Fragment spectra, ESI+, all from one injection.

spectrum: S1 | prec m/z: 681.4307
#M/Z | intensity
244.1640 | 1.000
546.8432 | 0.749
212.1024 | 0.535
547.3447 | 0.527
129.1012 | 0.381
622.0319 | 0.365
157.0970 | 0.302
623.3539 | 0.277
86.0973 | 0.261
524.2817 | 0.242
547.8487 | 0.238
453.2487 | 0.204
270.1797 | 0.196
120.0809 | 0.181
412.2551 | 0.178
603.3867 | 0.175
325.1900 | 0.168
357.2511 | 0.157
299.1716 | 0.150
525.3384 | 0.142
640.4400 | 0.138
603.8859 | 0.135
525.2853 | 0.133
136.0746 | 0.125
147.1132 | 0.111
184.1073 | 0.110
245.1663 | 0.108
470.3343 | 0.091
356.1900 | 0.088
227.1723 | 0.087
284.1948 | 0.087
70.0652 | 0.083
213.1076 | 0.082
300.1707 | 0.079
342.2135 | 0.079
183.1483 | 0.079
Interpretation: Small ions: 157.0970 C7H13N2O2+, 70.0652 C4H8N+. No formula scored well. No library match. Retention time: 4.3 min.

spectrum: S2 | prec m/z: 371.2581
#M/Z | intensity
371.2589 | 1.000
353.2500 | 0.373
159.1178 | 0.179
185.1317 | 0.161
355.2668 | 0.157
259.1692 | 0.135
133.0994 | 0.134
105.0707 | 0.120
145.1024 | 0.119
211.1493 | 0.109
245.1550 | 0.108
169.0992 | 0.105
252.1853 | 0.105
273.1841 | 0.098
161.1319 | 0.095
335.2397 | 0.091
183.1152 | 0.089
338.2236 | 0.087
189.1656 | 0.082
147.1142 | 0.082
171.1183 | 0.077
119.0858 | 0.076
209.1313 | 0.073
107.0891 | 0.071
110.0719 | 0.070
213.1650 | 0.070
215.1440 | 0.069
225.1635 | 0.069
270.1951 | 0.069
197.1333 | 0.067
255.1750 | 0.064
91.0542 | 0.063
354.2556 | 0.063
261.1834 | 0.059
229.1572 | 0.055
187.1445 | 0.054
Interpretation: Ion formula C24H35O3+; adduct and structure open. Retention time: 5.2 min.

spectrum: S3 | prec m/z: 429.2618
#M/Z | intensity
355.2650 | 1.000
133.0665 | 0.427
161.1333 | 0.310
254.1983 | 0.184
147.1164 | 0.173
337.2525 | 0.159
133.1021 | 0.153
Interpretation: Ion formula C24H38NaO5+; adduct and structure open. This scan alone may not settle the call. Retention time: 4.9 min.

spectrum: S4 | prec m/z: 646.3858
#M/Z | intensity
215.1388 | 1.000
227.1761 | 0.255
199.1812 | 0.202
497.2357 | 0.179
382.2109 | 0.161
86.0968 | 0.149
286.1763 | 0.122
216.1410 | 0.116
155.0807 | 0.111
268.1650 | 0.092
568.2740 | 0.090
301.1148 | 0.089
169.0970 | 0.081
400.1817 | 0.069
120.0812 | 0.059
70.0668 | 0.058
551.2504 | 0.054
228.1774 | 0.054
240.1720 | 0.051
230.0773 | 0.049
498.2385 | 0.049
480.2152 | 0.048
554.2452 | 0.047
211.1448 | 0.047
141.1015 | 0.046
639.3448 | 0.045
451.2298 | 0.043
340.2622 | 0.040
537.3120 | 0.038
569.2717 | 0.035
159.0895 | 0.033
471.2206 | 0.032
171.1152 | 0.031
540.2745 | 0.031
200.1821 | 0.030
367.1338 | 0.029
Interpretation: Small ions: 86.0968 C5H12N+. No formula scored well. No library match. Retention time: 4.2 min.

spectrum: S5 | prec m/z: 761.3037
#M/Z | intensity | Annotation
299.1393 | 1.000 | C17H19N2O3+
475.1714 | 0.316 | C23H27N2O9+
300.1419 | 0.187 | 
476.1755 | 0.086 | 
301.1460 | 0.021 | 
Interpretation: Tentatively Bilirubin glucuronide, C=CC1=C(C)C(=Cc2[nH]c(Cc3[nH]c(C=C4NC(=O)C(C)=C4C=C)c(C)c3CCC(=O)O)c(CCC(=O)OC3OC(C(=O)O)C(O)C(O)C3O)c2C)NC1=O or a related isomer (C39H44N4O12, [M+H]+). (p = 0.53). Retention time: 5.6 min.
Ranked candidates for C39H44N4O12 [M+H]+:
Bilirubin glucuronide, C=CC1=C(C)C(=Cc2[nH]c(Cc3[nH]c(C=C4NC(=O)C(C)=C4C=C)c(C)c3CCC(=O)O)c(CCC(=O)OC3OC(C(=O)O)C(O)C(O)C3O)c2C)NC1=O (23%)
mono(glucosyluronic acid)bilirubin, C=CC1=C(C)C(=Cc2[nH]c(Cc3[nH]c(C=C4NC(=O)C(C)=C4C=C)c(C)c3CCC(=O)OC3OC(C(=O)O)C(O)C(O)C3O)c(CCC(=O)O)c2C)NC1=O (21%)
C=CC1=C(C)C(=Cc2[nH]c(Cc3[nH]c(C=C4NC(=O)C(C)=C4C=C)c(C)c3CCC(=O)O)c(CCC(=O)OC3C(O)C(O)OC(C(=O)O)C3O)c2C)NC1=O (3%)
C=CC1=C(C)C(=Cc2[nH]c(Cc3[nH]c(C=C4NC(=O)C(C)=C4C=C)c(C)c3CCC(=O)O)c(CCC(=O)OC3C(O)OC(C(=O)O)C(O)C3O)c2C)NC1=O (3%)
something else (50%)

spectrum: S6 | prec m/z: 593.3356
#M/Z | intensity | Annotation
343.1653 | 1.000 | C19H23N2O4+
344.1724 | 0.682 | C19H24N2O4+•
593.3340 | 0.189 | C33H45N4O6+ precursor
591.3169 | 0.186 | 
345.1770 | 0.145 | 
468.2494 | 0.121 | C26H34N3O5+
469.2555 | 0.100 | 
470.2648 | 0.088 | C26H36N3O5+
467.2418 | 0.058 | C28H35O6+
466.2343 | 0.052 | C26H32N3O5+
120.0814 | 0.025 | 
346.1818 | 0.022 | 
Interpretation: Likely formula C33H44N4O6 ([M+H]+, ion C33H45N4O6+). (p = 0.88). Retention time: 4.2 min.
Ranked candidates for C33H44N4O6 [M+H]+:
CCC1=C(C)C(=O)NC1CC1=NC(=Cc2[nH]c(CC3NC(=O)C(CC)C3C)c(C)c2CCC(=O)O)C(CCC(=O)O)=C1C (in silico) (12%)
CCC=C(C)C(Cc1[nH]c(C=C2N=C(CC3NC(=O)C(C)=C3CC)C(C)=C2CCC(=O)O)c(CCC(=O)O)c1C)NC=O (4%)
something else (84%)

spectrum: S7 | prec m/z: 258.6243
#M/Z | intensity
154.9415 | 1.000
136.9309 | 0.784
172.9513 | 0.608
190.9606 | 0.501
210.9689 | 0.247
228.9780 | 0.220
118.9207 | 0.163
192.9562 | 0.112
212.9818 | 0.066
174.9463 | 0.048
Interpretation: Reads as inorganic or metal-containing ion. (p = 0.80). Retention time: 6.3 min.

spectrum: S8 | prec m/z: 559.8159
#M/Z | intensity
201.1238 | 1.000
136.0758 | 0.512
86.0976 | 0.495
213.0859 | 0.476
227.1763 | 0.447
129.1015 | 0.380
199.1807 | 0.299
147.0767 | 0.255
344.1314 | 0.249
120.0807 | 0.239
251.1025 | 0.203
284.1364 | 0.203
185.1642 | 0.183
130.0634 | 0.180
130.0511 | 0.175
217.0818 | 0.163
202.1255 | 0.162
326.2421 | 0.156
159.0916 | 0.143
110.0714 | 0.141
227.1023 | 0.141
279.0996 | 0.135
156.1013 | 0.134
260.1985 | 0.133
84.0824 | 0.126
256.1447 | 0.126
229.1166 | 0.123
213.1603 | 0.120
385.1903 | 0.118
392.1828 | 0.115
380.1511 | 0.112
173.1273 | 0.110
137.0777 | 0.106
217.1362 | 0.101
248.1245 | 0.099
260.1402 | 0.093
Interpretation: Small ions: 159.0916 C10H11N2+, 136.0758 C8H10NO+. No formula scored well. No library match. Retention time: 4.2 min.

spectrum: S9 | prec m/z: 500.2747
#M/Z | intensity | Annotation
361.2744 | 1.000 | 
330.2791 | 0.461 | C22H36NO+
457.2296 | 0.240 | 
203.1792 | 0.185 | C15H23+
362.2773 | 0.131 | 
119.0863 | 0.123 | C9H11+
121.1001 | 0.117 | 
129.0560 | 0.107 | 
147.1176 | 0.100 | C11H15+
287.2376 | 0.092 | C20H31O+
131.0852 | 0.090 | C10H11+
105.0681 | 0.087 | 
458.2387 | 0.085 | 
133.0989 | 0.083 | 
95.0859 | 0.080 | C7H11+
216.0633 | 0.079 | 
107.0854 | 0.077 | C8H11+
157.1009 | 0.072 | C12H13+
173.0213 | 0.072 | 
175.1462 | 0.071 | 
269.2253 | 0.064 | C20H29+
171.1182 | 0.063 | 
135.1192 | 0.061 | 
198.0505 | 0.059 | 
331.2842 | 0.056 | 
175.1122 | 0.052 | C12H15O+
161.1319 | 0.051 | C12H17+
363.2841 | 0.049 | 
93.0695 | 0.049 | C7H9+
109.1027 | 0.042 | 
98.9846 | 0.041 | 
149.0961 | 0.041 | C10H13O+
185.1318 | 0.040 | C14H17+
145.1006 | 0.040 | 
497.1971 | 0.040 | 
203.1445 | 0.039 | 
Interpretation: A weak lead: LPE 18:2, C23H44NO7P, [M+Na]+. Another ion of the same compound would help confirm this. (p = 0.54). Retention time: 6.3 min.

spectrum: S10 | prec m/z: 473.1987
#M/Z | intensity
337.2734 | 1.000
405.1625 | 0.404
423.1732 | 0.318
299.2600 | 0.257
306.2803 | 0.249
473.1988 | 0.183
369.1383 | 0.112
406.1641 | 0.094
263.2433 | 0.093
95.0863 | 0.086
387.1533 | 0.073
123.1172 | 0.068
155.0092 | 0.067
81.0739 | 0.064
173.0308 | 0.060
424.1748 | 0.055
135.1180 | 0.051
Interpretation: Small ions: 123.1172 C9H15+, 95.0863 C7H11+. No formula scored well. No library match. Retention time: 6.3 min.

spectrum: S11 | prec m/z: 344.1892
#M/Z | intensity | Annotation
239.1468 | 1.000 | C14H23OS+
222.1843 | 0.312 | C14H24NO+
155.1430 | 0.108 | C10H19O+
240.1498 | 0.104 | 
139.0199 | 0.103 | 
240.1973 | 0.098 | 
223.1804 | 0.068 | 
88.0408 | 0.053 | 
258.1542 | 0.052 | 
344.1910 | 0.052 | C17H30NO4S+ precursor
95.0871 | 0.047 | 
241.1420 | 0.047 | 
154.1575 | 0.045 | 
280.1730 | 0.042 | C16H26NOS+ (loss of CH2O2 + H2O)
284.1674 | 0.033 | 
110.0688 | 0.031 | 
91.0543 | 0.030 | 
195.1775 | 0.030 | 
237.1298 | 0.027 | 
255.1403 | 0.025 | 
135.1187 | 0.024 | 
194.1900 | 0.024 | 
292.1923 | 0.024 | 
308.1654 | 0.024 | 
96.0451 | 0.023 | 
212.1441 | 0.022 | 
263.1482 | 0.022 | 
175.1508 | 0.022 | 
274.1796 | 0.021 | 
121.1013 | 0.020 | 
Interpretation: Ion formula probably C17H30NO4S+. (p = 0.57). Retention time: 5.1 min.

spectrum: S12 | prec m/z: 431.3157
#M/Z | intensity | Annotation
413.3047 | 1.000 | C27H41O3+ (loss of H2O)
414.3090 | 0.321 | 
255.2097 | 0.178 | C19H27+
133.1008 | 0.173 | C10H13+
227.1785 | 0.156 | C17H23+
213.1634 | 0.149 | C16H21+
254.2026 | 0.142 | C19H26+•
215.1789 | 0.122 | C16H23+
147.1165 | 0.120 | C11H15+
161.1336 | 0.118 | 
159.1173 | 0.111 | C12H15+
171.1131 | 0.105 | 
415.3045 | 0.104 | 
241.1925 | 0.097 | 
173.1331 | 0.093 | C13H17+
187.1489 | 0.093 | C14H19+
119.0859 | 0.091 | C9H11+
185.1328 | 0.089 | C14H17+
145.0988 | 0.088 | 
253.1953 | 0.084 | C19H25+
331.2221 | 0.082 | 
135.1188 | 0.080 | 
239.1757 | 0.079 | 
199.1456 | 0.076 | 
95.0858 | 0.075 | C7H11+
107.0863 | 0.073 | C8H11+
395.3044 | 0.070 | 
285.1842 | 0.069 | C19H25O2+
105.0706 | 0.064 | C8H9+
214.1691 | 0.060 | 
93.0714 | 0.059 | 
229.1905 | 0.059 | 
81.0712 | 0.053 | 
123.1145 | 0.046 | 
144.0894 | 0.046 | 
143.0714 | 0.045 | 
Interpretation: Likely formula C27H46O6 ([M+H-2H2O]+, ion C27H43O4+). (p = 0.70). Retention time: 5.3 min.
Ranked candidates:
CC(CCCC(C)(O)C(=O)O)C1CCC2C3C(O)CC4CC(O)CCC4(C)C3CC(O)C12C as [M+H-2H2O]+ (12%)
CC(=CCCC(C)C1CCC2C3C(O)CC4CC(O)CCC4(C)C3CC(O)C12C)C(=O)O as [M+H-H2O]+ (4%)
CC(CCC(O)C(C)C(=O)O)C1CCC2C3C(O)CC4CC(O)CCC4(C)C3CC(O)C12C as [M+H-2H2O]+ (3%)
something else (81%)

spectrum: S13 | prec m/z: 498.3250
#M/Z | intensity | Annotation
165.0907 | 1.000 | C10H13O2+
167.0704 | 0.650 | C9H11O3+
337.2534 | 0.202 | C24H33O+
166.0940 | 0.141 | 
380.2961 | 0.125 | 
319.2421 | 0.090 | C24H31+
381.2977 | 0.067 | 
141.0178 | 0.062 | C6H5O4+
444.2968 | 0.062 | 
338.2572 | 0.055 | 
168.0739 | 0.048 | 
462.2662 | 0.047 | 
213.1664 | 0.047 | C13H25S+
108.0472 | 0.046 | C3H10NOS+
398.3052 | 0.044 | C26H40NO2+
442.3001 | 0.044 | C24H44NO4S+ (loss of C3H4O)
126.0217 | 0.043 | C2H8NO3S+
159.1154 | 0.036 | 
227.1397 | 0.032 | 
445.2903 | 0.031 | 
151.1113 | 0.030 | 
323.1891 | 0.030 | 
209.1311 | 0.029 | 
229.1575 | 0.027 | 
227.1795 | 0.026 | 
110.0725 | 0.026 | 
225.1609 | 0.024 | 
169.1223 | 0.024 | 
304.1905 | 0.024 | 
321.2072 | 0.023 | 
151.0793 | 0.021 | 
303.1969 | 0.021 | 
171.1175 | 0.020 | 
295.2126 | 0.020 | 
320.2485 | 0.020 | 
Interpretation: Tentatively CC(CCC(=O)NCCS(C)=O)C1CCC2C3C(O)CC4CC(O)CCC4(C)C3CC(O)C12C (C27H47NO5S, [M+H]+). (p = 0.55). Retention time: 4.7 min.
Ranked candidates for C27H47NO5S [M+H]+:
CC(CCC(=O)NCCS(C)=O)C1CCC2C3C(O)CC4CC(O)CCC4(C)C3CC(O)C12C (55%)
something else (45%)

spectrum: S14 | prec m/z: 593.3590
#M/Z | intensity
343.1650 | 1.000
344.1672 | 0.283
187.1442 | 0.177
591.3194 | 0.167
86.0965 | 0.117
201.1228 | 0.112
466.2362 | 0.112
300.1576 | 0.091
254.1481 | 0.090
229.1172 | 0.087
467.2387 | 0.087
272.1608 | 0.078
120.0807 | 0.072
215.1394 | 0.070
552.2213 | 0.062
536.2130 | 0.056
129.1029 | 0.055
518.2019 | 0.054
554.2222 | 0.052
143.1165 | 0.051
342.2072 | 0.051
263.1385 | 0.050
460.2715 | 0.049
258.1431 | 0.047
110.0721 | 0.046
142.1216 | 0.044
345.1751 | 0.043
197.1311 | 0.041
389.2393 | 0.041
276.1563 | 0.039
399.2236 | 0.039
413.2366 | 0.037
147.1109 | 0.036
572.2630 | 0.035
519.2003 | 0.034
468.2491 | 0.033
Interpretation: Small ions: 86.0965 C5H12N+. No formula scored well. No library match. Retention time: 4.2 min.

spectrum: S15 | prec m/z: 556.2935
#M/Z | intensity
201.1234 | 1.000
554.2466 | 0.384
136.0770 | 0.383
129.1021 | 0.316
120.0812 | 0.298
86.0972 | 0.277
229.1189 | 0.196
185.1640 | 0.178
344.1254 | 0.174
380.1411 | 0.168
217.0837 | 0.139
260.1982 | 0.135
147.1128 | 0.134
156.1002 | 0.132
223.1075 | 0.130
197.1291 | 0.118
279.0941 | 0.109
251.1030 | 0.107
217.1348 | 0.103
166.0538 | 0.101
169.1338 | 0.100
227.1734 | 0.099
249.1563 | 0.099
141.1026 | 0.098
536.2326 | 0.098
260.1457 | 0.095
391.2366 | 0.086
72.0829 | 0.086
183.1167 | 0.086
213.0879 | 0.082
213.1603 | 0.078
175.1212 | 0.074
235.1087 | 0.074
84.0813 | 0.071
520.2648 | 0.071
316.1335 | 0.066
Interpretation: Small ions: 169.1338 C9H17N2O+, 147.1128 C6H15N2O2+, 141.1026 C7H13N2O+, 86.0972 C5H12N+, 84.0813 C5H10N+. No formula scored well. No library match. Retention time: 4.2 min.

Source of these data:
Organism or sample type: Mus musculus
Instrument: impact
Run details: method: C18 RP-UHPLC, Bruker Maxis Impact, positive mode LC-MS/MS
